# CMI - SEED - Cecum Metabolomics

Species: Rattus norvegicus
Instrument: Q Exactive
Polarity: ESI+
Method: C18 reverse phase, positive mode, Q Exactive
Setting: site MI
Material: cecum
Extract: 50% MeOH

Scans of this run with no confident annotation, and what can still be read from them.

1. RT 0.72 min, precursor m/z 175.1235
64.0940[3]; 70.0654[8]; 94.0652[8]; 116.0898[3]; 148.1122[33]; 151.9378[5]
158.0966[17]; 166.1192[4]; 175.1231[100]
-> C11H15N2+; most likely C11H14N2 as [M+H]+. No structure assigned.
Annotated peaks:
  m/z 70.0654 C4H8N+
  m/z 94.0652 C6H8N+ (loss of C5H7N)
  m/z 148.1122 C10H14N+ (loss of HCN)
  m/z 158.0966 C11H12N+ (loss of NH3)
  m/z 175.1231 C11H15N2+ precursor

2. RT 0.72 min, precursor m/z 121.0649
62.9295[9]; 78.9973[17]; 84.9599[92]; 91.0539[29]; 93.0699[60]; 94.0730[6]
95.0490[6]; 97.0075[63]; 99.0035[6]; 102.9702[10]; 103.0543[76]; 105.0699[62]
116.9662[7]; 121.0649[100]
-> Composition C8H9O+; not identified further.

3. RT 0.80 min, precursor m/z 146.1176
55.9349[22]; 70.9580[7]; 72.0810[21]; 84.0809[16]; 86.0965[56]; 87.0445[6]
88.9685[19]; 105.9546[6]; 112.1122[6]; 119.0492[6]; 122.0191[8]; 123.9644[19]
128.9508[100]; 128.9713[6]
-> Composition C7H16NO2+; not identified further. Some main peaks are unassigned, so the spectrum may be mixed.

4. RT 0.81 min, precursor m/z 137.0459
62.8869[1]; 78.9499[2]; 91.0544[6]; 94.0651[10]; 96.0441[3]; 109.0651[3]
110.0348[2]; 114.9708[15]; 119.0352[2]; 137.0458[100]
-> Ion formula probably C5H5N4O+.

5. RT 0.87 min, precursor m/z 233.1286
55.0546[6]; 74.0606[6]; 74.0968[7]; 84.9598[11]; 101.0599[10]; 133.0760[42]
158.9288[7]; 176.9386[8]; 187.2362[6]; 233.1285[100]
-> Ion formula probably C13H17N2O2+. Another ion of the same compound would help confirm this.
Annotated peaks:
  m/z 55.0546 C4H7+
  m/z 74.0606 C3H8NO+
  m/z 74.0968 C4H12N+
  m/z 101.0599 C5H9O2+
  m/z 133.0760 C8H9N2+
  m/z 233.1285 C13H17N2O2+ precursor

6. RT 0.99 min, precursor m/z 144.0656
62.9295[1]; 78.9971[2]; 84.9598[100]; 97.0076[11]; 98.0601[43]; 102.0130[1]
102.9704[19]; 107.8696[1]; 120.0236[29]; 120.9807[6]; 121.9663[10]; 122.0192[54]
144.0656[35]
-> Ion formula probably C6H10NO3+. The call may need more than this one scan. Some main peaks are unassigned, so the spectrum may be mixed.

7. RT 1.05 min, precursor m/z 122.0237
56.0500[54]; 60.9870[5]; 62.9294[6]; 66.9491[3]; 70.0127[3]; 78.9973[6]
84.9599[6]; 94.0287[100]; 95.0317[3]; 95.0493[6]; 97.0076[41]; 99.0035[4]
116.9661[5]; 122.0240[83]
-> Mass differences fit CO to 94.0287. Fragments with one fitting formula: 94.0287 C5H4NO+, 56.0500 C3H6N+.

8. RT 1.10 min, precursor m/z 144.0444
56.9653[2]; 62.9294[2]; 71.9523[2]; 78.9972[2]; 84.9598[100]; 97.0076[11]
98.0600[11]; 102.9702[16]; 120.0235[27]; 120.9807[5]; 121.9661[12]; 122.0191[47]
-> Composition C9H6NO+; not identified further. Another ion of the same compound would help confirm this. Some main peaks are unassigned, so the spectrum may be mixed.

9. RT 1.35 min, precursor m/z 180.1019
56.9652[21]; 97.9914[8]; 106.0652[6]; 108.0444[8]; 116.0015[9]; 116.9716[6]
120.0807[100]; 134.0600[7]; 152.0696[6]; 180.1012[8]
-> Tentatively Methyl l-phenylalaninate, COC(=O)C(N)Cc1ccccc1 (C10H13NO2, [M+H]+).
Chance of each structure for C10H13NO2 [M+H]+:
  59% Methyl l-phenylalaninate, COC(=O)C(N)Cc1ccccc1
  41% none of these
Annotated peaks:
  m/z 106.0652 C7H8N+ (loss of C3H6O2)
  m/z 108.0444 C6H6NO+ (loss of C4H8O)
  m/z 120.0807 C8H10N+ (loss of C2H4O2)
  m/z 134.0600 C8H8NO+ (loss of C2H6O)
  m/z 180.1012 C10H14NO2+ precursor

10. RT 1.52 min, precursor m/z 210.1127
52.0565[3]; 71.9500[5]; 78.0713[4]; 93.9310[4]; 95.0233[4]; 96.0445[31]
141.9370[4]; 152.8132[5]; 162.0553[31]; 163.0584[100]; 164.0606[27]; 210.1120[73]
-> Ion formula probably C11H16NO3+. A better scan would help confirm this.

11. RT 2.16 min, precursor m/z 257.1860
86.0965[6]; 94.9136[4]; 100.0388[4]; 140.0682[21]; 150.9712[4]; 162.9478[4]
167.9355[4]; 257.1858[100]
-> Fragments with one fitting formula: 100.0388 C4H6NO2+, 86.0965 C5H12N+. Commonly read as 86.0965 (leucine or isoleucine immonium), though other structures fit.

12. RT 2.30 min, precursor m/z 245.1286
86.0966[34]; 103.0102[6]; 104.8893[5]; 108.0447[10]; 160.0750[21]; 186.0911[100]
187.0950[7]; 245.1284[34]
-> Ion formula probably C14H17N2O2+.
Annotated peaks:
  m/z 86.0966 C5H12N+
  m/z 108.0447 C6H6NO+
  m/z 160.0750 C10H10NO+ (loss of C4H7NO)
  m/z 186.0911 C12H12NO+ (loss of C2H5NO)
  m/z 245.1284 C14H17N2O2+ precursor

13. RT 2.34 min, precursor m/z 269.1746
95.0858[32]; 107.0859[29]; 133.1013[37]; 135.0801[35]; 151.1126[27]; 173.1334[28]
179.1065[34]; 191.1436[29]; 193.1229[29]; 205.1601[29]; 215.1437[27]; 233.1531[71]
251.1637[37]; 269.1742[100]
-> Mass differences fit H2O to 251.1637, 2 H2O to 233.1531, 3 H2O to 215.1437. Fragments with one fitting formula: 133.1013 C10H13+, 107.0859 C8H11+, 95.0858 C7H11+.

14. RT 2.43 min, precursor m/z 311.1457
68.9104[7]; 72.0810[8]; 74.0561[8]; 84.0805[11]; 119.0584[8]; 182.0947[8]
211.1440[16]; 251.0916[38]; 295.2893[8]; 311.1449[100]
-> Fragments with one fitting formula: 84.0805 C5H10N+, 72.0810 C4H10N+. Commonly read as 84.0805 (lysine or pipecolate immonium), though other structures fit.

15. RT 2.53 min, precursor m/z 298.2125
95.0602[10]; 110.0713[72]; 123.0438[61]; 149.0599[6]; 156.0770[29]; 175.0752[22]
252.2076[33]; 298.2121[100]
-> C15H28N3O3+; most likely C15H27N3O3 as [M+H]+. No structure assigned. Likely class: Carboxylic acids and derivatives.
Annotated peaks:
  m/z 95.0602 C5H7N2+
  m/z 110.0713 C5H8N3+
  m/z 123.0438 C7H7O2+
  m/z 149.0599 C9H9O2+
  m/z 156.0770 C6H10N3O2+
  m/z 252.2076 C14H26N3O+ (loss of CH2O2)
  m/z 298.2121 C15H28N3O3+ precursor

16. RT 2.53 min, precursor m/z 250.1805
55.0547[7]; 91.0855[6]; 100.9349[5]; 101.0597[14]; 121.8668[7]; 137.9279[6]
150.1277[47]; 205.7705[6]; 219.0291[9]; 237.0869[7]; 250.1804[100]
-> Composition C15H24NO2+; not identified further. A better scan would help confirm this.
Annotated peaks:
  m/z 55.0547 C4H7+
  m/z 101.0597 C5H9O2+
  m/z 150.1277 C10H16N+
  m/z 250.1804 C15H24NO2+ precursor

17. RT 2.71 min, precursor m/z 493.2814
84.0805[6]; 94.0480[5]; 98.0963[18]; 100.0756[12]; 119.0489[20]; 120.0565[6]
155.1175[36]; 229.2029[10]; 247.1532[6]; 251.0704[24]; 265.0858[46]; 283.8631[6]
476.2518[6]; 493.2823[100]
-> [M+H]+ of C28H36N4O4; a weak lead is O=C1C2c3cc(ccc3OC2c2ccc(O)cc2)C2CC(O)=NCCCN1CCCCNCCCN2 or something close to it.
Chance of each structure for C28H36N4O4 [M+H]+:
  35% O=C1C2c3cc(ccc3OC2c2ccc(O)cc2)C2CC(O)=NCCCN1CCCCNCCCN2
  12% O=C1CC2NCCCNCCCCN(CCCN1)C(=O)C=Cc1ccc(O)c(c1)Oc1ccc2cc1
  11% O=C1CC2NCCCNCCCCN(CCCN1)C(=O)C1c3c(cccc32)OC1c1ccc(O)cc1
  6% O=C1CC2NCCCCNCCCN(CCCN1)C(=O)C1c3cc2ccc3OC1c1ccc(O)cc1
  36% none of these
Annotated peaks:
  m/z 84.0805 C5H10N+
  m/z 98.0963 C6H12N+
  m/z 100.0756 C5H10NO+
  m/z 119.0489 C8H7O+
  m/z 120.0565 C6H6N3+
  m/z 155.1175 C8H15N2O+
  m/z 229.2029 C11H25N4O+
  m/z 251.0704 C16H11O3+
  m/z 265.0858 C17H13O3+
  m/z 493.2823 C28H37N4O4+ precursor

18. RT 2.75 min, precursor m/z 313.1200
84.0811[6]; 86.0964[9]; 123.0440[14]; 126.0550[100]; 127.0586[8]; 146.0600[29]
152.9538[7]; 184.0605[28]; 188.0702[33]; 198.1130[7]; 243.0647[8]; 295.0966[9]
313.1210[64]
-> C17H17N2O4+; most likely C17H16N2O4 as [M+H]+. No structure assigned.
Chance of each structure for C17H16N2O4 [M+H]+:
  18% Calipyridone C, Cc1cc(O)cc(=O)n1C(Cc1c[nH]c2ccccc12)C(=O)O
  6% 2-(2,6-dihydroxyanilino)-3-(1H-indol-3-yl)propanoic acid, O=C(O)C(Cc1c[nH]c2ccccc12)Nc1c(O)cccc1O
  5% Cc1ccc(C(=O)NC(Cc2c[nH]c3ccccc23)C(=O)O)o1
  71% none of these
Annotated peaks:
  m/z 84.0811 C5H10N+
  m/z 123.0440 C7H7O2+
  m/z 126.0550 C6H8NO2+
  m/z 146.0600 C9H8NO+
  m/z 184.0605 C8H10NO4+
  m/z 188.0702 C11H10NO2+
  m/z 243.0647 C14H11O4+ (loss of C3H6N2)
  m/z 313.1210 C17H17N2O4+ precursor

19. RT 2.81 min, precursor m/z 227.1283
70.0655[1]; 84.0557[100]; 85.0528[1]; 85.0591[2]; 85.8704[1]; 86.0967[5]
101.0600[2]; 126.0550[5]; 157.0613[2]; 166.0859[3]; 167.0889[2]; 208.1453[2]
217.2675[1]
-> Ranked ion formulas (unconfirmed): C13H15N4+ (48% of fragment height). Fragments with one fitting formula: 84.0557 C3H6N3+.

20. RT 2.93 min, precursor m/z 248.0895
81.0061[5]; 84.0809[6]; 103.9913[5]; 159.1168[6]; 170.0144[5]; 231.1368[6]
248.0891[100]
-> Ion formula probably C11H15NNaO4+. Another ion of the same compound would help confirm this.

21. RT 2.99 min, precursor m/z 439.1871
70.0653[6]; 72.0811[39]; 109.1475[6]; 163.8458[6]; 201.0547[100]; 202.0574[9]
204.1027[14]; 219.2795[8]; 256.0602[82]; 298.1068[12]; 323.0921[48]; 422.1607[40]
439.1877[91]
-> C24H27N2O6+; most likely C24H26N2O6 as [M+H]+. No structure assigned.
Annotated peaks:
  m/z 70.0653 C4H8N+
  m/z 72.0811 C4H10N+
  m/z 201.0547 C12H9O3+
  m/z 204.1027 C12H14NO2+
  m/z 256.0602 C14H10NO4+
  m/z 298.1068 C17H16NO4+
  m/z 323.0921 C19H15O5+
  m/z 422.1607 C24H24NO6+ (loss of NH3)
  m/z 439.1877 C24H27N2O6+ precursor

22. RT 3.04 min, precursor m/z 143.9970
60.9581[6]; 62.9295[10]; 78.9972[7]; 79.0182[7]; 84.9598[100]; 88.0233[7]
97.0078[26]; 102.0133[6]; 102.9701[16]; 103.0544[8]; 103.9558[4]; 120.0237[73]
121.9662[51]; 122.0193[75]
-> Fragments with one fitting formula: 79.0182 C5H3O+.

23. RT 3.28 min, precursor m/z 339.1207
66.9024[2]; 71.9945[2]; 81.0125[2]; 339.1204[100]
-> Composition C18H20NaO5+; not identified further. Another ion of the same compound would help confirm this.

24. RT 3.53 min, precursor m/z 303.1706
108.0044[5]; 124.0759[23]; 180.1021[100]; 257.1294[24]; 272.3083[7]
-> Ion formula probably C17H23N2O3+. A better scan would help confirm this.
Annotated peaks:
  m/z 124.0759 C7H10NO+
  m/z 180.1021 C10H14NO2+
  m/z 257.1294 C15H17N2O2+ (loss of C2H6O)

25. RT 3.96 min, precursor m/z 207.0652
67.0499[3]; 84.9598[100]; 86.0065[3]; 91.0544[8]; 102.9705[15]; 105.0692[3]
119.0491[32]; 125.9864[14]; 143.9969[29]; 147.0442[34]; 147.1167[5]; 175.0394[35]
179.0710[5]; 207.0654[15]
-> Tentatively Sinapic acid, COc1cc(C=CC(=O)O)cc(OC)c1O (C11H12O5, [M+H-H2O]+). Some main peaks are unassigned, so the spectrum may be mixed.

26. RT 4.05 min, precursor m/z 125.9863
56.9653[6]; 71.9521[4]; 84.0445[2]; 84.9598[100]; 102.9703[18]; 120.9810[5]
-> Likely calcium adduct ion: CaC3H4NO2+.

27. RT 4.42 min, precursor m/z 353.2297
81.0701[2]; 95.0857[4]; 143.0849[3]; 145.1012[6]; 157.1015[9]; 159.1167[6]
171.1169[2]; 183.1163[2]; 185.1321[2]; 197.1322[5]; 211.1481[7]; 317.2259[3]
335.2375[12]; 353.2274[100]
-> Fragments with one fitting formula: 171.1169 C13H15+, 159.1167 C12H15+, 157.1015 C12H13+, 145.1012 C11H13+, 143.0849 C11H11+, 95.0857 C7H11+, 81.0701 C6H9+.

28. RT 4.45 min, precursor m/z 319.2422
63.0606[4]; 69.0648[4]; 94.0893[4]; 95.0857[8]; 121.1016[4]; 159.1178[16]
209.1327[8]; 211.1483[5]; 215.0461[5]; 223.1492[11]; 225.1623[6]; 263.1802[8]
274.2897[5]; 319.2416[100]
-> Ion formula probably C24H31+. A better scan would help confirm this.
Annotated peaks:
  m/z 95.0857 C7H11+
  m/z 121.1016 C9H13+
  m/z 159.1178 C12H15+
  m/z 209.1327 C16H17+
  m/z 211.1483 C16H19+
  m/z 263.1802 C20H23+ (loss of C4H8)
  m/z 319.2416 C24H31+ precursor

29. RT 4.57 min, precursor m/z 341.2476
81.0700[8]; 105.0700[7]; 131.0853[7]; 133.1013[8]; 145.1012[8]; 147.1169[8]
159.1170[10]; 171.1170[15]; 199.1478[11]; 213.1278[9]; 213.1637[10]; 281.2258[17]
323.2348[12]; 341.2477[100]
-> Ion formula probably C23H33O2+.
Annotated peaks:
  m/z 81.0700 C6H9+
  m/z 105.0700 C8H9+
  m/z 131.0853 C10H11+
  m/z 133.1013 C10H13+
  m/z 145.1012 C11H13+
  m/z 147.1169 C11H15+
  m/z 159.1170 C12H15+
  m/z 171.1170 C13H15+
  m/z 199.1478 C15H19+
  m/z 213.1278 C15H17O+
  m/z 213.1637 C16H21+
  m/z 281.2258 C21H29+ (loss of C2H4O2)
  m/z 341.2477 C23H33O2+ precursor
